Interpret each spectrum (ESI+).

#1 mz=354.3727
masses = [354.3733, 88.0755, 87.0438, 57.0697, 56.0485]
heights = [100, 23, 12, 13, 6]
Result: Tentatively 4-nonadecylmorpholine, CCCCCCCCCCCCCCCCCCCN1CCOCC1 or a related isomer (C23H47NO, [M+H]+). Estimated probability 0.54. Retention time: 1403 s.
Assigned peaks: m/z 56.0485 C3H6N+; m/z 57.0697 C4H9+; m/z 88.0755 C4H10NO+; m/z 354.3733 C23H48NO+ precursor
Structure candidates for C23H47NO [M+H]+, most likely first: 4-nonadecylmorpholine, CCCCCCCCCCCCCCCCCCCN1CCOCC1: 0.54; N-butylnonadecanamide, CCCCCCCCCCCCCCCCCCC(=O)NCCCC: 0.03; not listed: 0.43

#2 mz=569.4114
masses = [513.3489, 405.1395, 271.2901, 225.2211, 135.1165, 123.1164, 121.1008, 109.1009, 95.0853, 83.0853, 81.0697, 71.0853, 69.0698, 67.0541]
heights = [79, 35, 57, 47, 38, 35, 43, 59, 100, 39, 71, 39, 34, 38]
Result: Low-mass fragments fit 135.1165 C10H15+, 123.1164 C9H15+, 121.1008 C9H13+, 109.1009 C8H13+, 95.0853 C7H11+, 83.0853 C6H11+, 81.0697 C6H9+, 71.0853 C5H11+, 69.0698 C5H9+, 67.0541 C5H7+. Retention time: 1403 s.

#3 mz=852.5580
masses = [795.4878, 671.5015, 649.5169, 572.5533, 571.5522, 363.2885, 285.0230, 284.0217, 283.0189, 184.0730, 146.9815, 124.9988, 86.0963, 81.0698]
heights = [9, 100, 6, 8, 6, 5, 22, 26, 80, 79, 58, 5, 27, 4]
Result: Best ion formula, uncertain: C43H83NO13P+. This scan alone may not settle the call. Estimated probability 0.72. Retention time: 1403 s.
Assigned peaks: m/z 81.0698 C6H9+; m/z 124.9988 C2H6O4P+; m/z 184.0730 C5H15NO4P+; m/z 363.2885 C23H39O3+

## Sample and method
Organism or sample type: Homo sapiens
Instrument: Orbitrap Eclipse
Material: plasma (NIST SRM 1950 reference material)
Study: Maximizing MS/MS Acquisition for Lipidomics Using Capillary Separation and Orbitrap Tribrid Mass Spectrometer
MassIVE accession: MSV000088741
